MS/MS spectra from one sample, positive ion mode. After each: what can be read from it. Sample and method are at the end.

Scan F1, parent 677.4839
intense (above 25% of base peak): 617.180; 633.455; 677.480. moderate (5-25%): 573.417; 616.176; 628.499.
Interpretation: Best ion formula, uncertain: C34H70NaO11+. Another ion of the same compound would help confirm this. Eluted at 2.3 min.

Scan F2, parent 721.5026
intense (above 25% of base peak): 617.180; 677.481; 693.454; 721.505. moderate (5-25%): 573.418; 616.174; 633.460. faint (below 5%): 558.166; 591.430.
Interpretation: Best ion formula, uncertain: C36H74NaO12+. Another ion of the same compound would help confirm this. Much of the strong signal is not assigned to this ion. Eluted at 2.3 min.

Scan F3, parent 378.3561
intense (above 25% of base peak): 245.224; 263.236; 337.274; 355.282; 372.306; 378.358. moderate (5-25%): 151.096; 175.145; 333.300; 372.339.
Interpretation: Best ion formula, uncertain: C21H48NO4+. This scan alone may not settle the call. Eluted at 2.3 min.

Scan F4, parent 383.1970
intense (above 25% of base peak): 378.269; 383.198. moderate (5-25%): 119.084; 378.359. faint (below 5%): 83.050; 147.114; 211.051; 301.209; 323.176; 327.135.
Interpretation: Mass differences fit C4H8 to 327.135, C2H4O2 to 323.176. Low-mass fragments fit 83.050 C5H7O+. Eluted at 2.3 min.

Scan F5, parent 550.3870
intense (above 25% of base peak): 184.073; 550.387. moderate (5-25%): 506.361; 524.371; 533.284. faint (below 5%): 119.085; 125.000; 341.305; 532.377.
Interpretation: Likely the lipid LPC 20:1 (C28H56NO7P, [M+H]+). This scan alone may not settle the call. (p = 0.70). Eluted at 2.4 min.
Peak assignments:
  125.000: C2H6O4P+
  184.073: C5H15NO4P+
  341.305: C21H41O3+
  506.361: C26H53NO6P+ loss of C2H4O
  524.371: C26H55NO7P+ loss of C2H2
  532.377: C28H55NO6P+ loss of H2O
  550.387: precursor

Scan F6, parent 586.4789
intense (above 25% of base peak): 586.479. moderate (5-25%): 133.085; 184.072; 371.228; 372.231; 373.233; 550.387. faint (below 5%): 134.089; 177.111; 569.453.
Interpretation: Mass differences fit NH3 to 569.453. Eluted at 2.4 min.

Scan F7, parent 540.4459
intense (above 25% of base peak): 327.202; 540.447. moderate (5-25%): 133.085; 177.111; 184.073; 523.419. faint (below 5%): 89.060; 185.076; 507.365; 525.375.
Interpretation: C28H62NO8+; most likely C28H58O8 as [M+NH4]+. No structure assigned. (p = 0.86). Eluted at 2.4 min.
Peak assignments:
  184.073: C9H12O4+•
  327.202: C14H31O8+
  523.419: C28H59O8+ loss of NH3
  540.447: precursor
Candidates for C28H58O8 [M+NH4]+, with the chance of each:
  0.26 CCCCCCCCCCCCCCOCCOCCOCCOCCOCCOCCOCCO
  0.06 CCCCCCCCCCCCC(C)OCCOCCOCCOCCOCCOCCOCCO (in silico)
  0.68 none of these

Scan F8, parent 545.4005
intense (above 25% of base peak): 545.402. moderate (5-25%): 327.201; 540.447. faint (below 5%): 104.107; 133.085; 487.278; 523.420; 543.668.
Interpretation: Best ion formula, uncertain: C28H58NaO8+. Another ion of the same compound would help confirm this. Eluted at 2.4 min.

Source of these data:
Sample origin: Mus musculus
This injection: time: 10 months; material: plasma; treatment: maternal Mediterranean diet plus BPA
Data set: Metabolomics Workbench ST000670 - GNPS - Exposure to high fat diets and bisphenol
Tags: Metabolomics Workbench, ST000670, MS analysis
